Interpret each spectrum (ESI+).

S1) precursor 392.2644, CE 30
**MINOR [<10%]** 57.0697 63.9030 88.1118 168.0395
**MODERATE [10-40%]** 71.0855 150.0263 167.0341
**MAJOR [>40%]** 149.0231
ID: Ion formula probably C19H38NO7+. The call may need more than this one scan. The spectrum may be mixed. RT 26.3 min.
Annotated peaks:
  167.0341 C8H7O4+
  149.0231 C8H5O3+
  71.0855 C5H11+
  57.0697 C4H9+

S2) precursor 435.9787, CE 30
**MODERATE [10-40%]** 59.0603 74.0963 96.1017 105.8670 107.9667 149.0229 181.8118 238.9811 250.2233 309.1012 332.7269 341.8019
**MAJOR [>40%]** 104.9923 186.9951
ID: Reads as salt cluster ion (C8H12NO11Na6+). The spectrum may be mixed. RT 26.4 min.

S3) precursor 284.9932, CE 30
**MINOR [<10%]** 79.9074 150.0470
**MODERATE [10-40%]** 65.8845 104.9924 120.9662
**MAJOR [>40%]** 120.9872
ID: Reads as inorganic or metal-containing ion. The spectrum may be mixed. RT 26.4 min.

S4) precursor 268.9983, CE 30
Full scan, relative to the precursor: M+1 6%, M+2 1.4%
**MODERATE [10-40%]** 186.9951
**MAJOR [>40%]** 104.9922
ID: Reads as salt cluster ion (C6H9O6Na4+). RT 26.3 min.

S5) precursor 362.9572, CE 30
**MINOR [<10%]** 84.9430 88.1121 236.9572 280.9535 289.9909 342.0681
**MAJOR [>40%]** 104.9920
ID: Reads as salt cluster ion (C2H11O9Na8+). RT 26.4 min.

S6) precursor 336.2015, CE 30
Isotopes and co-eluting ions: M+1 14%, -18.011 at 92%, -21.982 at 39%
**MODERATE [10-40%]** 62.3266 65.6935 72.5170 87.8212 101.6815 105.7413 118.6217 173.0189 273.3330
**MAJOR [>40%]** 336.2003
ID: Ion formula probably C15H30NO7+. This ion alone may not settle the call. Some main peaks are unassigned, so the spectrum may be mixed. RT 26.3 min.

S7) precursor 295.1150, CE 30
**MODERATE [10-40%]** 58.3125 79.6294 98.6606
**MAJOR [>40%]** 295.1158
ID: Composition C13H20NaO6+; not identified further. This ion alone may not settle the call. The spectrum may be mixed. RT 26.4 min.

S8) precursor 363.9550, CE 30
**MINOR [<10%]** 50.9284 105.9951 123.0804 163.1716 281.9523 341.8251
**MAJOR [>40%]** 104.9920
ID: Reads as salt cluster ion (C6H11NO8PNa3K+). The spectrum may be mixed. RT 26.3 min.

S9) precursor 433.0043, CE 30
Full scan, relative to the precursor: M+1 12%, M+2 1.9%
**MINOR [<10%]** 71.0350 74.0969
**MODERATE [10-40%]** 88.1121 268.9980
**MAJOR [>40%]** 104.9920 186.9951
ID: Reads as salt cluster ion (C10H15O10Na6+). RT 26.3 min.

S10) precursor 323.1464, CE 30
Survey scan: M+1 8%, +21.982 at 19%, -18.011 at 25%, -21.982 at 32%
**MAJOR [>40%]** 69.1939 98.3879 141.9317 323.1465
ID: Ion formula probably C15H24NaO6+. This ion alone may not settle the call. Some main peaks are unassigned, so the spectrum may be mixed. RT 26.3 min.

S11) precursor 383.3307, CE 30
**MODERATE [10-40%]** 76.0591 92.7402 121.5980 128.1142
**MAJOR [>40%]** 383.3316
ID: Ion formula probably C27H43O+. This scan alone may not settle the call. The spectrum may be mixed. RT 26.3 min.

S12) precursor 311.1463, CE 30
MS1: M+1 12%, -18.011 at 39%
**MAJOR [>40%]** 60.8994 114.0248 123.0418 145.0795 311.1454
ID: Ion formula probably C14H24NaO6+. Some main peaks are unassigned, so the spectrum may be mixed. RT 26.4 min.

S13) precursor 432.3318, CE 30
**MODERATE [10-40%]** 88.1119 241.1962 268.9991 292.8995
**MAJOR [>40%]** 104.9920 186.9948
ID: Composition C23H46NO6+; not identified further. This scan alone may not settle the call. Some main peaks are unassigned, so the spectrum may be mixed. The spectrum may be mixed. RT 26.3 min.

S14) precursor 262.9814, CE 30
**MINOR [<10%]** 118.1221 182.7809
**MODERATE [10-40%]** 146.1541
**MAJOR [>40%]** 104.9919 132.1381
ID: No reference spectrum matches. Formula: undetermined. The spectrum may be mixed. RT 26.4 min.

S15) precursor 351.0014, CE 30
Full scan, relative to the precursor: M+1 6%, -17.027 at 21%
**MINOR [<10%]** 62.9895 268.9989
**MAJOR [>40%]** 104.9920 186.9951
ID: Reads as salt cluster ion (C8H12O8Na5+). RT 26.3 min.

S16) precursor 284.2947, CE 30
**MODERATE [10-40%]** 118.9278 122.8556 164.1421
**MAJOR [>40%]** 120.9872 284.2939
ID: Ion formula probably C18H38NO+. Some main peaks are unassigned, so the spectrum may be mixed. The spectrum may be mixed. RT 26.3 min.

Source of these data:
Organism or sample type: Caenorhabditis elegans
Instrument: Thermo Orbitrap ID-X Tribrid
Method: positive mode lipidomics, C18
Genotype: wild type
Medium: NGM plates with OP50, 51 mM NaCl
Time: day 1 adult
Material: whole worms (day 1 adults)
Run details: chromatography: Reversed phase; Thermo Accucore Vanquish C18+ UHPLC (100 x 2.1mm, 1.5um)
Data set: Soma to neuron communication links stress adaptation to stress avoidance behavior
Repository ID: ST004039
